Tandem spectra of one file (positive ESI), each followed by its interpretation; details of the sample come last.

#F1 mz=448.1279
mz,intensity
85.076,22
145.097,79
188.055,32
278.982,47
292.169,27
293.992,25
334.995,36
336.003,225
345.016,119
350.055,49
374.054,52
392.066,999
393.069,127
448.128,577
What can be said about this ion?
Likely metal adduct ion. (p = 0.50). Elutes at 409 s.

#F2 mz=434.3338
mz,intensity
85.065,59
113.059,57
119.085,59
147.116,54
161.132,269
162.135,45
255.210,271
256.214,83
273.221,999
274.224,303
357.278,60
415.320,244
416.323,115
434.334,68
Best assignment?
By mass alone: 161.132 C12H17+, 147.116 C11H15+, 119.085 C9H11+, 113.059 C6H9O2+, 85.065 C5H9O+. Elutes at 410 s.

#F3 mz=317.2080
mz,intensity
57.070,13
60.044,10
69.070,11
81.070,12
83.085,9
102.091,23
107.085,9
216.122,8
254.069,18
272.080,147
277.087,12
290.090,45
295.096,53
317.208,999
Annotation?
Ion formula probably C18H30NaO3+. This scan alone may not settle the call. Elutes at 412 s.

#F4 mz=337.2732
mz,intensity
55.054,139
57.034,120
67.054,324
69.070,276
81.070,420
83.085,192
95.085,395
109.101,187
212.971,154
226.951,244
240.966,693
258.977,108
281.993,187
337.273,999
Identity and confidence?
Composition C21H37O3+; not identified further. (p = 1.00). Elutes at 412 s.
Annotated peaks: m/z 337.273 precursor; m/z 109.101 C8H13+; m/z 95.085 C7H11+; m/z 83.085 C6H11+; m/z 81.070 C6H9+; m/z 69.070 C5H9+; m/z 67.054 C5H7+; m/z 57.034 C3H5O+; m/z 55.054 C4H7+

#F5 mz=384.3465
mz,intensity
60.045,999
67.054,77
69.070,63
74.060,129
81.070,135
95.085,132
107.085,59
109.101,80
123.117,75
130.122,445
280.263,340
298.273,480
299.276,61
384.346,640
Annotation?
A weak lead: Cer 23:1;O2, C23H45NO3, [M+H]+. (p = 0.53). Elutes at 413 s.
Annotated peaks: m/z 384.346 precursor; m/z 298.273 C18H36NO2+ (C5H10O lost); m/z 280.263 C18H34NO+ (C5H12O2 lost); m/z 130.122 C7H16NO+; m/z 123.117 C9H15+; m/z 109.101 C8H13+; m/z 107.085 C8H11+; m/z 95.085 C7H11+; m/z 81.070 C6H9+; m/z 74.060 C3H8NO+; m/z 69.070 C5H9+; m/z 67.054 C5H7+; m/z 60.045 C2H6NO+

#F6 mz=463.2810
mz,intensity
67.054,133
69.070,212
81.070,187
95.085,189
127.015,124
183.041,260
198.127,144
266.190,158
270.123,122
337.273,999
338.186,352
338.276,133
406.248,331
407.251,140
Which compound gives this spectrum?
[M+H]+ of C23H43O7P; a weak lead is CCCCCC=CCC=CCCCCCCCC(=O)OCC(O)COP(=O)(O)OCC or something close to it. Class: Glycerophospholipids. (p = 0.52). Elutes at 414 s.
Annotated peaks: m/z 337.273 C21H37O3+ (C2H7O4P lost); m/z 183.041 C5H12O5P+; m/z 127.015 C2H8O4P+; m/z 95.085 C7H11+; m/z 81.070 C6H9+; m/z 69.070 C5H9+; m/z 67.054 C5H7+
Candidates for C23H43O7P [M+H]+, with the chance of each: CCCCCC=CCC=CCCCCCCCC(=O)OCC(O)COP(=O)(O)OCC, p=0.38; other, p=0.62

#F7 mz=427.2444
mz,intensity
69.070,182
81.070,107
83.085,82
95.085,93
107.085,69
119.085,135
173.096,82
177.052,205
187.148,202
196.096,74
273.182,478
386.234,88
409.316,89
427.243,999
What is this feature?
Ion C24H36NaO5+, likely [M+Na]+ of C24H36O5; structure open. (p = 0.85). Elutes at 415 s.
Annotated peaks: m/z 427.243 precursor; m/z 273.182 C16H26NaO2+ (C8H10O3 lost); m/z 187.148 C14H19+; m/z 177.052 C8H10NaO3+; m/z 173.096 C12H13O+; m/z 119.085 C9H11+; m/z 107.085 C8H11+; m/z 95.085 C7H11+; m/z 83.085 C6H11+; m/z 81.070 C6H9+; m/z 69.070 C5H9+

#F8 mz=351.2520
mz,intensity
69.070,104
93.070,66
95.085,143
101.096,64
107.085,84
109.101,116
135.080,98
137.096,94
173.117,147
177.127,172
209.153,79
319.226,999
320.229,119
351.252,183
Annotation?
Ion C21H35O4+, likely [M+H]+ of C21H34O4; structure open. (p = 0.81). Elutes at 415 s.
Annotated peaks: m/z 351.252 precursor; m/z 319.226 C20H31O3+ (CH4O lost); m/z 209.153 C13H21O2+ (C8H14O2 lost); m/z 177.127 C12H17O+ (C9H18O3 lost); m/z 173.117 C9H17O3+ (C12H18O lost); m/z 137.096 C9H13O+; m/z 135.080 C9H11O+; m/z 109.101 C8H13+; m/z 107.085 C8H11+; m/z 101.096 C6H13O+; m/z 95.085 C7H11+; m/z 93.070 C7H9+; m/z 69.070 C5H9+

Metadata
Organism: Alternaria
Instrument: Q Exactive
Study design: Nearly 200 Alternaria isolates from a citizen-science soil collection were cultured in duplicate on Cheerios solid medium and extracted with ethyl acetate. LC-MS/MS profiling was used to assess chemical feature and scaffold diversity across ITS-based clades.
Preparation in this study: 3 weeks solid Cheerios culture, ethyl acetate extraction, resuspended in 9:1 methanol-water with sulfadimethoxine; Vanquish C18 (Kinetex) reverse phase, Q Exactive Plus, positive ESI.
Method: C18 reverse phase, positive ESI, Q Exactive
Time: 3 weeks
Extract: ethyl acetate
Material: fungal culture extract
Dataset: Chemical and Genetic Fungal Diversity
Accession: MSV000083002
